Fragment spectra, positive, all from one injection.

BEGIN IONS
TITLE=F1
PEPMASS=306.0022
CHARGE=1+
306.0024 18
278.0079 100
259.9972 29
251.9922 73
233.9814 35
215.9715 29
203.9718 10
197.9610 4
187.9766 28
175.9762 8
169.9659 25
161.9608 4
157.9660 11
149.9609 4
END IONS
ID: Likely iron adduct ion: FeC9H14O8+. It comes off at 221 s.

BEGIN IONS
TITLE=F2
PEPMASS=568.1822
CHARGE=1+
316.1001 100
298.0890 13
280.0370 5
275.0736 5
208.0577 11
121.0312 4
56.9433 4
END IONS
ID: Candidate ion formulas, none certain: C26H34NO11S+ 0.12. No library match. It comes off at 215 s.

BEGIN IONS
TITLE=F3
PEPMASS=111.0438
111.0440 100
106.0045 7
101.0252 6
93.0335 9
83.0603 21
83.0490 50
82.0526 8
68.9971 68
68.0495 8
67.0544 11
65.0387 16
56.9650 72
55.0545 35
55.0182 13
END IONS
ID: Ion formula C6H7O2+; adduct and structure open. It comes off at 240 s.
Assigned peaks: 55.0182: C3H3O+ | 55.0545: C4H7+ | 65.0387: C5H5+ | 67.0544: C5H7+ | 68.9971: C3HO2+ | 83.0490: C5H7O+ | 93.0335: C6H5O+ | 111.0440: precursor
Structure candidates for C6H6O2 [M+H]+, most likely first: Resorcinol, Oc1cccc(O)c1 0.32 | Hydroquinone, Oc1ccc(O)cc1 0.05 | other 0.63

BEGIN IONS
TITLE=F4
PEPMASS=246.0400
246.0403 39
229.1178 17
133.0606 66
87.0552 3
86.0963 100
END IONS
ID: [M+Na]+ of C7H13NO5S; best candidate, uncertain: N-acetyl-methionine sulfone, CC(=O)NC(CCS(C)(=O)=O)C(=O)O. This ion alone may not settle the call. It comes off at 211 s.
Assigned peaks: 86.0963: C5H12N+ | 246.0403: precursor

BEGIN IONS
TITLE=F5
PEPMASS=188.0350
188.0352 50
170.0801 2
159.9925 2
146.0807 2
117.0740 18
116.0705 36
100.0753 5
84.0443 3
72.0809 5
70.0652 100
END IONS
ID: C5H11NNaO3S+; most likely C5H11NO3S as [M+Na]+. No structure assigned. This ion alone may not settle the call. It comes off at 210 s.
Assigned peaks: 70.0652: C4H8N+ | 72.0809: C4H10N+ | 100.0753: C5H10NO+ | 116.0705: C5H10NO2+ | 188.0352: precursor

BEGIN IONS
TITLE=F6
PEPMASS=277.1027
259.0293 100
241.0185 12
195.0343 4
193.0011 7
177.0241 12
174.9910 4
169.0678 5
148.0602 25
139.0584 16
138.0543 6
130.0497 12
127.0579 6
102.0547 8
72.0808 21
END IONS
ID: Tentative composition C10H17N2O7+. Some main peaks are unassigned, so the spectrum may be mixed. It comes off at 242 s.

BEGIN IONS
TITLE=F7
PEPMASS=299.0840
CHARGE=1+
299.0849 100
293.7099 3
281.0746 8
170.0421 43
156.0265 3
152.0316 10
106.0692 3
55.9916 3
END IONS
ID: [M+Na]+ of C10H16N2O7; best candidate, uncertain: .gamma.-Glutamyl-L-glutamic Acid, NC(CCC(=O)NC(CCC(=O)O)C(=O)O)C(=O)O. It comes off at 238 s.
Assigned peaks: 152.0316: C5H7NNaO3+ | 156.0265: C4H7NNaO4+ | 170.0421: C5H9NNaO4+ | 281.0746: C10H14N2NaO6+ | 299.0849: precursor
Structure candidates for C10H16N2O7 [M+Na]+, most likely first: .gamma.-Glutamyl-L-glutamic Acid, NC(CCC(=O)NC(CCC(=O)O)C(=O)O)C(=O)O 0.65 | Glu-glu, NC(CCC(=O)O)C(=O)NC(CCC(=O)O)C(=O)O 0.23 | other 0.12

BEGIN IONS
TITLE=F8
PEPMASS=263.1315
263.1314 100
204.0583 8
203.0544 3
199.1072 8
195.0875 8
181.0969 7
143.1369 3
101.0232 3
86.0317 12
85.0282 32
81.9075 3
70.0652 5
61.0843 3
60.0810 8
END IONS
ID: A weak lead: CAR 4:1;O2, C11H19NO6, [M+H]+. The selected precursor is its M+1 isotope peak. It comes off at 232 s.

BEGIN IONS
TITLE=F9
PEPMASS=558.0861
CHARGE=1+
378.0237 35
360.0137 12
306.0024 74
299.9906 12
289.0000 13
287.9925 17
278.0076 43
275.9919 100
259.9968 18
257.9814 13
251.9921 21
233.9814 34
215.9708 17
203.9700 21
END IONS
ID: Precursor loses C6H12O6 to 378.0237, C12H20O10 to 233.9814. Formula: undetermined. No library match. It comes off at 222 s.

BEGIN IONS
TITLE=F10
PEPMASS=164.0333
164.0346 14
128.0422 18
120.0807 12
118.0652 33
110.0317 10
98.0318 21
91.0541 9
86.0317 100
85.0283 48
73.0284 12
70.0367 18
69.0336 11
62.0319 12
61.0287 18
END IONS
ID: Fragments with one fitting formula: 85.0283 C4H5O2+, 73.0284 C3H5O2+, 69.0336 C4H5O+, 61.0287 C2H5O2+. Formula: undetermined. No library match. It comes off at 218 s.

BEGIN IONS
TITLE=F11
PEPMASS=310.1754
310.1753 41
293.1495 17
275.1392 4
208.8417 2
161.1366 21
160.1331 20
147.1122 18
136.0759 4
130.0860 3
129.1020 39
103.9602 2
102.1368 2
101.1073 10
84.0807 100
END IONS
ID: Tentatively H-Lys-Tyr-OH, NCCCCC(N)C(=O)NC(Cc1ccc(O)cc1)C(=O)O or a related isomer (C15H23N3O4, [M+H]+). It comes off at 212 s.
Assigned peaks: 84.0807: C5H10N+ | 101.1073: C5H13N2+ | 129.1020: C6H13N2O+ | 147.1122: C6H15N2O2+ | 160.1331: C8H18NO2+ | 293.1495: C15H21N2O4+ | 310.1753: precursor
Structure candidates for C15H23N3O4 [M+H]+, most likely first: H-Lys-Tyr-OH, NCCCCC(N)C(=O)NC(Cc1ccc(O)cc1)C(=O)O 0.55 | tyrosyllysine, NCCCCC(NC(=O)C(N)Cc1ccc(O)cc1)C(=O)O 0.07 | other 0.38

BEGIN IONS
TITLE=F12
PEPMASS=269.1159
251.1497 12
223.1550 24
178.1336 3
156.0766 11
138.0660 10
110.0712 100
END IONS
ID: Fragments with one fitting formula: 138.0660 C6H8N3O+, 110.0712 C5H8N3+. Often a marker: 110.0712 (histidine immonium); isomers are possible. Formula: undetermined. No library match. It comes off at 205 s.

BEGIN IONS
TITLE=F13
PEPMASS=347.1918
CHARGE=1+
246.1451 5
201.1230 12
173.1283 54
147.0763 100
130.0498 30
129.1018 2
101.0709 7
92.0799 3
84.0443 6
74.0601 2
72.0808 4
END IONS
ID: Tentatively Thr-Val-Gln, CC(C)C(NC(=O)C(N)C(C)O)C(=O)NC(CCC(N)=O)C(=O)O or a related isomer (C14H26N4O6, [M+H]+). It comes off at 223 s.
Assigned peaks: 84.0443: C4H6NO+ | 101.0709: C4H9N2O+ | 130.0498: C5H8NO3+ | 147.0763: C5H11N2O3+ | 173.1283: C8H17N2O2+ | 201.1230: C9H17N2O3+ | 246.1451: C10H20N3O4+
Structure candidates for C14H26N4O6 [M+H]+, most likely first: Thr-Val-Gln, CC(C)C(NC(=O)C(N)C(C)O)C(=O)NC(CCC(N)=O)C(=O)O 0.13 | other 0.87

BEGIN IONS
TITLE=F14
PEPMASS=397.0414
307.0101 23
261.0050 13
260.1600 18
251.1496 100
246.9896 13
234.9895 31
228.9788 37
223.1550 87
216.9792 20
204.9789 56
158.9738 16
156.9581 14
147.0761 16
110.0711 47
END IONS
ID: Precursor loses C6H10O5 to 234.9895, C6H12O6 to 216.9792. Fragments with one fitting formula: 147.0761 C5H11N2O3+, 110.0711 C5H8N3+. Often a marker: 110.0711 (histidine immonium); isomers are possible. Formula: undetermined. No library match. It comes off at 225 s.

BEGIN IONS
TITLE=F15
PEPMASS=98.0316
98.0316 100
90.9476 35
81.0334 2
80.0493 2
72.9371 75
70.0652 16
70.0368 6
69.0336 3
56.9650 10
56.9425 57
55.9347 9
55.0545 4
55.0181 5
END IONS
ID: Formula: undetermined. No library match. It comes off at 224 s.

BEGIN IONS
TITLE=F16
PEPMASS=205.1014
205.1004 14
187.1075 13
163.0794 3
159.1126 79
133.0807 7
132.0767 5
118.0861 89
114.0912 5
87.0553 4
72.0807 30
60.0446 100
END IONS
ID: Fragments with one fitting formula: 159.1126 C7H15N2O2+, 118.0861 C5H12NO2+, 72.0807 C4H10N+, 60.0446 C2H6NO+. Formula: undetermined. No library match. It comes off at 232 s.

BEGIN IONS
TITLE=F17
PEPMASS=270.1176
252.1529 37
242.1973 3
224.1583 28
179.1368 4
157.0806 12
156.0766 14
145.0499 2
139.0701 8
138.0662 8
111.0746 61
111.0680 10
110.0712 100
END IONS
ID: Tentative composition C9H20NO8+. This ion alone may not settle the call. It comes off at 235 s.

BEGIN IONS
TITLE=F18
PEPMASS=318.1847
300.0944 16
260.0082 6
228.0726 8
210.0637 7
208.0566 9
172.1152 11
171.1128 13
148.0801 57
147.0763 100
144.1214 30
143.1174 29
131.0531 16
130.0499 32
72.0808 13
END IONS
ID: C13H25N4O5+; most likely C13H24N4O5 as [M+H]+. No structure assigned. The selected precursor is its M+1 isotope peak. It comes off at 206 s.

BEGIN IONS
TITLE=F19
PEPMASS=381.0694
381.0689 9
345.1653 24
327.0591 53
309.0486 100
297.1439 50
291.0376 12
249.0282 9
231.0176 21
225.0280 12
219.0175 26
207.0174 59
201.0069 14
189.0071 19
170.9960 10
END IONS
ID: Precursor loses C6H10O5 to 219.0175, C6H12O6 to 201.0069. Formula: undetermined. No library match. It comes off at 216 s.

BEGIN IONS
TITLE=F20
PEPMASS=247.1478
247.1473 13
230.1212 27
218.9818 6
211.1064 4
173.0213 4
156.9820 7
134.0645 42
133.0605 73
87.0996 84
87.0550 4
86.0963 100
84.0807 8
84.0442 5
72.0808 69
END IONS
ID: C10H20N3O4+; most likely C10H19N3O4 as [M+H]+. No structure assigned. The selected precursor is its M+1 isotope peak. It comes off at 207 s.

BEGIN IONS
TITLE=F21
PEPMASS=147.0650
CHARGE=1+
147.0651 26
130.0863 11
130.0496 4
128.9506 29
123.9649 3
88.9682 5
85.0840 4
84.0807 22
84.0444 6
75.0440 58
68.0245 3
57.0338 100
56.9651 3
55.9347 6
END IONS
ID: Fragments with one fitting formula: 84.0807 C5H10N+, 84.0444 C4H6NO+, 75.0440 C3H7O2+, 57.0338 C3H5O+. Often a marker: 84.0807 (lysine or pipecolate immonium); isomers are possible. Formula: undetermined. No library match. It comes off at 239 s.

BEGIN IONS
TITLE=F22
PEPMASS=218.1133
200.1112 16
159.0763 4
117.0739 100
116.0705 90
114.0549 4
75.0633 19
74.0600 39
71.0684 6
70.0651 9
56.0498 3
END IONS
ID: Fragments with one fitting formula: 116.0705 C5H10NO2+, 74.0600 C3H8NO+, 70.0651 C4H8N+. Formula: undetermined. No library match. It comes off at 234 s.

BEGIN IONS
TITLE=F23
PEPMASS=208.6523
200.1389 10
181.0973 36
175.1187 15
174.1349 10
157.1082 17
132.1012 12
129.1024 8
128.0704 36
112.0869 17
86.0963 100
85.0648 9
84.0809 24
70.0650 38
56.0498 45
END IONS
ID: Formula: undetermined. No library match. It comes off at 222 s.

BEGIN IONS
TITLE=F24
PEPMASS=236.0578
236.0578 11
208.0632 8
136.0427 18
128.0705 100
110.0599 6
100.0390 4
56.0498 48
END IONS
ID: Candidate ion formulas, none certain: C8H14NO5S+ 0.77; C10H11N3O2P+ 0.20. The first would be C8H13NO5S as [M+H]+. Under C8H14NO5S+: assigned ions: 208.0632 C7H14NO4S+, 136.0427 C4H10NO2S+, 128.0705 C6H10NO2+, 110.0599 C6H8NO+, 100.0390 C4H6NO2+, 56.0498 C3H6N+. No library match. It comes off at 227 s.

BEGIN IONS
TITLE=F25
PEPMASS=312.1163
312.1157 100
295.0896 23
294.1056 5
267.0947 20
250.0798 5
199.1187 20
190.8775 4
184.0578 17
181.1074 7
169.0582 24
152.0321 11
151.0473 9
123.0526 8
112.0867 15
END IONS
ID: Precursor loses NH3 to 295.0896, H2O to 294.1056, CH3NO to 267.0947. Candidate ion formulas, none certain: C11H19N3NaO6+ 0.66. The first would be C11H19N3O6 as [M+Na]+. Under C11H19N3NaO6+: assigned ions: 295.0896 C11H16N2NaO6+, 294.1056 C11H17N3NaO5+, 267.0947 C10H16N2NaO5+, 250.0798 C9H13N3NaO4+, 184.0578 C6H11NNaO4+, 181.1074 C7H17O5+, 169.0582 C5H10N2NaO3+, 152.0321 C5H7NNaO3+, 151.0473 C5H8N2NaO2+, 123.0526 C4H8N2NaO+, 112.0867 C5H10N3+. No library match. It comes off at 216 s.

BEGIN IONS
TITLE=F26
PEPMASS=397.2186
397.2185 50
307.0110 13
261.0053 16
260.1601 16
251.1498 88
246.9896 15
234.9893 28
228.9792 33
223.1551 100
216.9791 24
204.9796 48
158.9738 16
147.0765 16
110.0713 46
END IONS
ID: C17H29N6O5+; most likely C17H28N6O5 as [M+H]+. No structure assigned. It comes off at 225 s.
Assigned peaks: 110.0713: C5H8N3+ | 147.0765: C5H11N2O3+ | 223.1551: C11H19N4O+ | 251.1498: C12H19N4O2+ | 260.1601: C11H22N3O4+ | 397.2185: precursor
Structure candidates for C17H28N6O5 [M+H]+, most likely first: CCC(C)C(NC(=O)C(N)Cc1cnc[nH]1)C(=O)NC(CCC(N)=O)C(=O)O 0.07 | CC(C)CC(NC(=O)C(N)Cc1cnc[nH]1)C(=O)NC(CCC(N)=O)C(=O)O 0.07 | CCC(C)C(N)C(=O)NC(Cc1cnc[nH]1)C(=O)NC(CCC(N)=O)C(=O)O 0.04 | other 0.82

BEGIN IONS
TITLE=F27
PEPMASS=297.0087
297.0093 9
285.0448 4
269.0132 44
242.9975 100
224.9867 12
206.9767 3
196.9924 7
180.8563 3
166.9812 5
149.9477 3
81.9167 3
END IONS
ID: Precursor loses CO to 269.0132. Candidate ion formulas, none certain: C8H9O12+ 0.61. Under C8H9O12+: assigned ions: 269.0132 C7H9O11+, 242.9975 C5H7O11+, 224.9867 C5H5O10+, 196.9924 C4H5O9+, 166.9812 C3H3O8+. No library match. It comes off at 219 s.

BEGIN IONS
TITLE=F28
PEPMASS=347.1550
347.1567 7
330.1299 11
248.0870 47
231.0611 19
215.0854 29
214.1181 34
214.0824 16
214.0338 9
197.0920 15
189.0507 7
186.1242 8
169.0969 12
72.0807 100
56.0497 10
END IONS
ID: Tentatively Val-Asn-Asp, CC(C)C(N)C(=O)NC(CC(N)=O)C(=O)NC(CC(=O)O)C(=O)O or a related isomer (C13H22N4O7, [M+H]+). It comes off at 206 s.
Assigned peaks: 56.0497: C3H6N+ | 72.0807: C4H10N+ | 169.0969: C8H13N2O2+ | 186.1242: C8H16N3O2+ | 189.0507: C6H9N2O5+ | 197.0920: C9H13N2O3+ | 214.0338: C8H8NO6+ | 214.0824: C8H12N3O4+ | 214.1181: C9H16N3O3+ | 231.0611: C8H11N2O6+ | 248.0870: C8H14N3O6+ | 330.1299: C13H20N3O7+ | 347.1567: precursor
Structure candidates for C13H22N4O7 [M+H]+, most likely first: Val-Asn-Asp, CC(C)C(N)C(=O)NC(CC(N)=O)C(=O)NC(CC(=O)O)C(=O)O 0.65 | other 0.35

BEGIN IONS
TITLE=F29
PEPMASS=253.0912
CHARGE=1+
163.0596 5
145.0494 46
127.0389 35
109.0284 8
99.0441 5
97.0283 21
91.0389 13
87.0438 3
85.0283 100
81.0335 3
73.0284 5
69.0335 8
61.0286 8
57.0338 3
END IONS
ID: C9H17O8+; most likely C9H16O8 as [M+H]+. No structure assigned. It comes off at 221 s.
Assigned peaks: 61.0286: C2H5O2+ | 69.0335: C4H5O+ | 73.0284: C3H5O2+ | 85.0283: C4H5O2+ | 91.0389: C3H7O3+ | 97.0283: C5H5O2+ | 99.0441: C5H7O2+ | 109.0284: C6H5O2+ | 127.0389: C6H7O3+ | 145.0494: C6H9O4+ | 163.0596: C6H11O5+

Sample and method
Organism: Homo sapiens
Method: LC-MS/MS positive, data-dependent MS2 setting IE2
Material: vaginal fluid
Data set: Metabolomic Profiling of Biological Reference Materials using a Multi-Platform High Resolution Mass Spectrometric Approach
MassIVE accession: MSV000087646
